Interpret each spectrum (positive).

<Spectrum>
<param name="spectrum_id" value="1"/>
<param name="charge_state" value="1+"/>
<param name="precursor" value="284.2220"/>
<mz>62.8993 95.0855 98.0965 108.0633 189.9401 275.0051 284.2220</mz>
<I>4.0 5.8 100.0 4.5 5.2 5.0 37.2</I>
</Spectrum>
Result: Ion formula probably C16H30NO3+. tR 2.9 min.

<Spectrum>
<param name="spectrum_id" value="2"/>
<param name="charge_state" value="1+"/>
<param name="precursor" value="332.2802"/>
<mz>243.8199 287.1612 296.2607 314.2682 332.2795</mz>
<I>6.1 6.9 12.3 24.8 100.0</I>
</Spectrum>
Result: Composition C18H38NO4+; not identified further. tR 3.3 min.

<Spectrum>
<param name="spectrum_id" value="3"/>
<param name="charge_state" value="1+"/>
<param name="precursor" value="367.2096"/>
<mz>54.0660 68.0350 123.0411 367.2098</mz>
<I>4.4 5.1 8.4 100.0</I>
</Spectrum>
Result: Ion formula probably C18H32NaO6+. tR 3.3 min.

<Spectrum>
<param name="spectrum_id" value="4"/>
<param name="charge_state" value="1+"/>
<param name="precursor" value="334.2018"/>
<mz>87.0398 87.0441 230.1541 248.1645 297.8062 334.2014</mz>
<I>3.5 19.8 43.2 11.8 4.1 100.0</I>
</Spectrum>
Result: C19H28NO4+; most likely C19H27NO4 as [M+H]+. No structure assigned. tR 3.4 min.
Chance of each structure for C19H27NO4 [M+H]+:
  CCCCCCc1cc2c(cc1OC(C)(C)C(=O)O)C(=NO)CC2 (12%)
  CCCCCCc1cc2c(cc1OCCCC(=O)O)C(=NO)CC2 (6%)
  CCC(Oc1ccc(CC(=NO)C2CCCCC2)cc1C)C(=O)O (3%)
  none of these (79%)

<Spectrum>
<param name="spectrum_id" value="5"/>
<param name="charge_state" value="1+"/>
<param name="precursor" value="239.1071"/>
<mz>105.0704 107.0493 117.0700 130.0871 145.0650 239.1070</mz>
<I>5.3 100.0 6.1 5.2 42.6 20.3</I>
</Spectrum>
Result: C16H15O2+; most likely C16H14O2 as [M+H]+. No structure assigned. tR 3.8 min.

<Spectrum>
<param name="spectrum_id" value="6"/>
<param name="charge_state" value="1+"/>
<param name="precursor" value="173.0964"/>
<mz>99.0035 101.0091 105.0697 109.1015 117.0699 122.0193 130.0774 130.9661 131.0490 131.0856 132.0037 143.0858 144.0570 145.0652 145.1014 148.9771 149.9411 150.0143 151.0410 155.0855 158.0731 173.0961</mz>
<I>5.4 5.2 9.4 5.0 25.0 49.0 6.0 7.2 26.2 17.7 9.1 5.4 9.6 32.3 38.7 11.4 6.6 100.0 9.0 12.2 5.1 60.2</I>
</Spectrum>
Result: Composition C12H13O+; not identified further. tR 3.9 min.

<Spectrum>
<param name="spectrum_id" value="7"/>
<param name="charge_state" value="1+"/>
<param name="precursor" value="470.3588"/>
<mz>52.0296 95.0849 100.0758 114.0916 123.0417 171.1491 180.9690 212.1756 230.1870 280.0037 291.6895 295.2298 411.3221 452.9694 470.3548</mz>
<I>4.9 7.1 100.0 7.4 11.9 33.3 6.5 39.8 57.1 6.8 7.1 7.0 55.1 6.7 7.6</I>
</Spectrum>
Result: C25H48N3O5+; most likely C25H47N3O5 as [M+H]+. No structure assigned. tR 4.5 min.
Chance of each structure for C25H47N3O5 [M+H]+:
  CC(=O)NCCCCN(CCCNC(C)=O)C(=O)CCCCCCCCCCCCC(=O)O (in silico) (13%)
  none of these (87%)

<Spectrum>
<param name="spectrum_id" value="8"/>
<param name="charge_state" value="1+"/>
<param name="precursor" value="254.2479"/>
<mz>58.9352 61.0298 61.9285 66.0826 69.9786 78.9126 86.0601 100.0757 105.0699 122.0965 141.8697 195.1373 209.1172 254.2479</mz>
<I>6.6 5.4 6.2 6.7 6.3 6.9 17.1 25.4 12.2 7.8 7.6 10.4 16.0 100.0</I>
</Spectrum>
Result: Ion formula probably C16H32NO+. tR 5.2 min.

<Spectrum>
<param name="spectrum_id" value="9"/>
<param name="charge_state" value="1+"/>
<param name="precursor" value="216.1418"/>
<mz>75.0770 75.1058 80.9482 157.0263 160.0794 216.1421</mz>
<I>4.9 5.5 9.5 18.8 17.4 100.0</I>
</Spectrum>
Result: Ion formula probably C11H22NOS+. tR 5.7 min.

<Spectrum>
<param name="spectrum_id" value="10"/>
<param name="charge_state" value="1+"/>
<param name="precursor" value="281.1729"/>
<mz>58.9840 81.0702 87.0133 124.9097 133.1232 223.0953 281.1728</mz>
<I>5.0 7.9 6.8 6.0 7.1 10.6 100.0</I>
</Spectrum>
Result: C14H26NaO4+; most likely C14H26O4 as [M+Na]+. No structure assigned. tR 5.7 min.
Chance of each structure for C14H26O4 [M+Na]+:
  Tetradecanedioic acid, O=C(O)CCCCCCCCCCCCC(=O)O (29%)
  none of these (71%)

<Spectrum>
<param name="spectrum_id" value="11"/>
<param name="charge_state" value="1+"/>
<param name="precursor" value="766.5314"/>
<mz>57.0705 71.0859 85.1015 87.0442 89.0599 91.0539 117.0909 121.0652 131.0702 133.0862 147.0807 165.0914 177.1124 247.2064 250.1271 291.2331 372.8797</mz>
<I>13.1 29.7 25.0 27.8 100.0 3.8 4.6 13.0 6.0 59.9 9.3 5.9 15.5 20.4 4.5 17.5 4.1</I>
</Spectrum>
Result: [M+NH4]+ of C39H72O13; a weak lead is CCCCCCCCCc1ccc(OCCOCCOCCOCCOCCOCCOCCOCCOCCOCCOCCOCCO)cc1 or something close to it. tR 6.8 min.
Chance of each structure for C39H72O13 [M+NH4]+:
  CCCCCCCCCc1ccc(OCCOCCOCCOCCOCCOCCOCCOCCOCCOCCOCCOCCO)cc1 (34%)
  CCCCCCC(C)(C)c1ccc(OCCOCCOCCOCCOCCOCCOCCOCCOCCOCCOCCOCCO)cc1 (10%)
  CCC(C)CCC(CC)c1ccc(OCCOCCOCCOCCOCCOCCOCCOCCOCCOCCOCCOCCO)cc1 (6%)
  CCCCC(CCCC)c1ccc(OCCOCCOCCOCCOCCOCCOCCOCCOCCOCCOCCOCCO)cc1 (3%)
  none of these (47%)

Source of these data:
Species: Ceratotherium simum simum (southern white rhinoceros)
Mass spectrometer: Q Exactive
Sample: sex: female; setting: zoo; material: feces; method: C18 reverse phase, positive ESI, Q Exactive; health: healthy; latitude and longitude as deposited: 32.88 N, 117.23 W; extract: methanol-water (1:1)
Dataset: SD Zoo - Rhino fecal samples 2019
Accession: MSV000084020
